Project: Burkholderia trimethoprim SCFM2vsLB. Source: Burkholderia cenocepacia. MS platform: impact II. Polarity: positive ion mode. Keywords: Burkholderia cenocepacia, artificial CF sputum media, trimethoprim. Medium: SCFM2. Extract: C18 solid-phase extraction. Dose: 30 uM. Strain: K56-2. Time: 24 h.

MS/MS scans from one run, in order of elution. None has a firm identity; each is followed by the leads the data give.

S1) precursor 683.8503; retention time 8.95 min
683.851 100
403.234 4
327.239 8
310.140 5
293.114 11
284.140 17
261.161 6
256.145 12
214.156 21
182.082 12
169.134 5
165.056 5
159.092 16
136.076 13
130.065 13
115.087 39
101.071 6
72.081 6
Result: Small ions: 115.087 C5H11N2O+, 101.071 C4H9N2O+, 72.081 C4H10N+. No formula scored well. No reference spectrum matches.

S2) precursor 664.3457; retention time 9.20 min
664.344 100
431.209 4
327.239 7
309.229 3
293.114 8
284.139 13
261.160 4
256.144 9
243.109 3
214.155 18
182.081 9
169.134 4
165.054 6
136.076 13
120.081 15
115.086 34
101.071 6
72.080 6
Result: Small ions: 115.086 C5H11N2O+, 101.071 C4H9N2O+, 72.080 C4H10N+. No formula scored well. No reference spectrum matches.

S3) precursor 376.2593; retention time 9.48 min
376.259 100 C21H34N3O3+ (precursor)
358.249 1
302.186 15 C17H24N3O2+ (C4H10O lost)
292.202 18 C16H26N3O2+ (C5H8O lost)
275.176 8 C16H23N2O2+ (C5H11NO lost)
218.129 7 C12H16N3O+ (C9H18O2 lost)
209.128 14 C11H17N2O2+ (C10H17NO lost)
191.118 2 C11H15N2O+ (C10H19NO2 lost)
125.071 3 C6H9N2O+
Result: Tentatively CC(C)(C)C(=O)Nc1cc(NC(=O)C(C)(C)C)cc(NC(=O)C(C)(C)C)c1 (C21H33N3O3, [M+H]+). Likely class: Benzene and substituted derivatives.
Possible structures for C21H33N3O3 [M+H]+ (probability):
- CC(C)(C)C(=O)Nc1cc(NC(=O)C(C)(C)C)cc(NC(=O)C(C)(C)C)c1 0.69
- something else 0.31

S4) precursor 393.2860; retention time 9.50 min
376.259 100 C21H34N3O3+ (NH3 lost)
302.187 21
292.202 12 C16H26N3O2+ (C5H11NO lost)
218.129 4
209.129 9 C11H17N2O2+ (C10H20N2O lost)
Result: Tentatively CC(C)(C)C(=O)Nc1cc(NC(=O)C(C)(C)C)cc(NC(=O)C(C)(C)C)c1 (C21H33N3O3, [M+NH4]+). Likely class: Benzene and substituted derivatives.
Possible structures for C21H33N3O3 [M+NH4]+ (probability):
- CC(C)(C)C(=O)Nc1cc(NC(=O)C(C)(C)C)cc(NC(=O)C(C)(C)C)c1 0.65
- N-[3,5-bis(2-methylbutanoylamino)phenyl]-2-methylbutanamide, CCC(C)C(=O)Nc1cc(NC(=O)C(C)CC)cc(NC(=O)C(C)CC)c1 0.05
- something else 0.30

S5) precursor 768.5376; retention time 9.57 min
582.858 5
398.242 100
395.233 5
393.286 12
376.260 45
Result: Best ion formula, uncertain: C42H70N7O6+. This ion alone may not settle the call.

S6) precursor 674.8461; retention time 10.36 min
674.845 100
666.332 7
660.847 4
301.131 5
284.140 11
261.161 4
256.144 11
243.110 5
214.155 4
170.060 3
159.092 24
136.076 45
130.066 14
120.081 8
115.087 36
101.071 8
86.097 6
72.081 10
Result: Small ions: 115.087 C5H11N2O+, 101.071 C4H9N2O+, 86.097 C5H12N+, 72.081 C4H10N+. No formula scored well. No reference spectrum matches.

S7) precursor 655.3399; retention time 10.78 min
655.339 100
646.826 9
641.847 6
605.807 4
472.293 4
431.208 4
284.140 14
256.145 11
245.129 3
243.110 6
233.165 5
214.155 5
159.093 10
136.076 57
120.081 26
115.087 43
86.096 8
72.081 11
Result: Small ions: 115.087 C5H11N2O+, 86.096 C5H12N+, 72.081 C4H10N+. No formula scored well. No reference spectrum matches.

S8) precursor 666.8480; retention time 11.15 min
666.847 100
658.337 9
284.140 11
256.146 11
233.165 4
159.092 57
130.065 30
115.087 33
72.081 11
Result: Small ions: 115.087 C5H11N2O+, 72.081 C4H10N+. No formula scored well. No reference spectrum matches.

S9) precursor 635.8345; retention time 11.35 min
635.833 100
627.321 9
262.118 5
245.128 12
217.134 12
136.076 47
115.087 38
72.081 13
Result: Small ions: 115.087 C5H11N2O+, 72.081 C4H10N+. No formula scored well. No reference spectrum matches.

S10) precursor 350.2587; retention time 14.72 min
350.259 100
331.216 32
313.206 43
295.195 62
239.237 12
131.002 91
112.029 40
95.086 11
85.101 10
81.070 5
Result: Small ions: 95.086 C7H11+, 85.101 C6H13+. No formula scored well. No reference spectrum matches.

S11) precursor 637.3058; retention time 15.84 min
637.305 100 C33H51O8P2+ (precursor)
581.243 34 C29H43O8P2+ (C4H8 lost)
525.180 26 C25H35O8P2+ (C8H16 lost)
469.118 12 C21H27O8P2+ (C12H24 lost)
393.087 67 C15H23O8P2+
338.028 10
337.024 88
295.111 5
260.993 3
239.047 12
189.164 3
163.016 4 C5H8O4P+
147.117 22 C11H15+
83.049 5 C5H7O+
Result: Best ion formula, uncertain: C33H51O8P2+. Likely class: Organic phosphoric acids and derivatives.
Possible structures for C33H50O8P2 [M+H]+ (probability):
- CC(C)(C)c1ccc(OP2(=O)OCC3(CO2)COP(=O)(Oc2ccc(C(C)(C)C)cc2C(C)(C)C)OC3)c(C(C)(C)C)c1 0.32
- something else 0.68

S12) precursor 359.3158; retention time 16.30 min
341.306 100 C21H41O3+ (H2O lost)
267.269 82 C18H35O+ (C3H8O3 lost)
151.148 5 C11H19+
137.133 10 C10H17+
123.117 16 C9H15+
111.117 8 C8H15+
109.101 26 C8H13+
97.102 19 C7H13+
95.086 46 C7H11+
81.070 24 C6H9+
67.055 5 C5H7+
Result: Likely the lipid MG 18:0 (C21H42O4, [M+H]+).

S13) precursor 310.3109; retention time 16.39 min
310.310 100 C20H40NO+ (precursor)
149.132 4 C11H17+ (C9H23NO lost)
135.117 6 C10H15+ (C10H25NO lost)
114.091 8 C6H12NO+ (C14H28 lost)
111.081 6 C7H11O+ (C13H29N lost)
107.087 8 C8H11+
97.101 11 C7H13+
95.085 11 C7H11+
86.060 6 C4H8NO+
83.086 22 C6H11+
69.070 9 C5H9+
Result: C20H40NO+; most likely C20H39NO as [M+H]+. No structure assigned.

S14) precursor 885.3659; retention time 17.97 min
885.365 83 C53H59O8P2+ (precursor)
807.320 6 C47H53O8P2+ (C6H6 lost)
767.291 5
689.242 12
649.213 7
119.085 100 C9H11+
Result: Best ion formula, uncertain: C53H59O8P2+.
Possible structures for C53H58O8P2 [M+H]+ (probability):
- CC(C)(c1ccccc1)c1ccc(OP2(=O)OCC3(CO2)COP(=O)(Oc2ccc(C(C)(C)c4ccccc4)cc2C(C)(C)c2ccccc2)OC3)c(C(C)(C)c2ccccc2)c1 0.50
- something else 0.50

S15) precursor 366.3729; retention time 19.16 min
366.373 100 C24H48NO+ (precursor)
135.117 7 C10H15+
123.116 4 C9H15+
114.091 8 C6H12NO+
107.085 8 C8H11+
97.101 17 C7H13+
95.085 12 C7H11+
83.086 16 C6H11+
69.070 7 C5H9+
Result: C24H48NO+; most likely C24H47NO as [M+H]+. No structure assigned.

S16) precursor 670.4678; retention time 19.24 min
653.442 17 C40H61O7+ (NH3 lost)
519.369 30 C31H51O6+ (C9H13NO lost)
501.357 9 C31H49O5+ (C9H15NO2 lost)
385.296 28 C22H41O5+
135.081 19 C9H11O+
129.054 8 C6H9O3+
119.086 100 C9H11+
95.085 7 C7H11+
85.102 5 C6H13+
Result: Best ion formula, uncertain: C40H64NO7+.
Possible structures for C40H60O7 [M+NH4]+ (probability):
- CCCCCCCCCCCCCCCC(=O)OCC(O)C1OC(c2ccc(C)c(C)c2)OC2COC(c3ccc(C)c(C)c3)OC21 (in silico) 0.11
- CCCCCCCCCCCCCCCC(=O)OC(CO)C1OC(c2ccc(C)c(C)c2)OC2COC(c3ccc(C)c(C)c3)OC21 (in silico) 0.03
- something else 0.86

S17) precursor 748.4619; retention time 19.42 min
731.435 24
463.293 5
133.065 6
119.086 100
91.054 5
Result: Neutral losses: NH3 to 731.435. Tentative formulas, best first: C41H66NO11+ 0.39; C47H62N3O5+ 0.09. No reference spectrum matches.

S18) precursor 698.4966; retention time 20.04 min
681.469 13 C42H65O7+ (NH3 lost)
547.396 18 C33H55O6+ (C9H13NO lost)
529.388 6 C33H53O5+ (C9H15NO2 lost)
413.326 14 C24H45O5+
267.267 8 C18H35O+
135.080 16 C9H11O+
129.054 10 C6H9O3+
119.085 100 C9H11+
111.044 11 C6H7O2+
95.085 10 C7H11+
85.101 6 C6H13+
81.069 4 C6H9+
Result: Best ion formula, uncertain: C42H68NO7+.
Possible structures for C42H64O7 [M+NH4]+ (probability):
- CCCCCCCCCCCCCCCCCC(=O)OCC(O)C1OC(c2ccc(C)c(C)c2)OC2COC(c3ccc(C)c(C)c3)OC21 0.33
- something else 0.67

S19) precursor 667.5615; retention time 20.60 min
667.561 45 C39H75N2O6+ (precursor)
665.582 20
352.288 14
264.269 5 C18H34N+
133.097 6 C5H13N2O2+
115.086 100 C5H11N2O+
Result: Best ion formula, uncertain: C39H75N2O6+.

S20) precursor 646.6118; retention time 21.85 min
630.615 17
628.601 22 C42H78NO2+ (H2O lost)
264.269 100 C18H34N+
252.269 11 C17H34N+
Result: Likely the lipid Cer 42:3;O2 (C42H79NO3, [M+H]+).
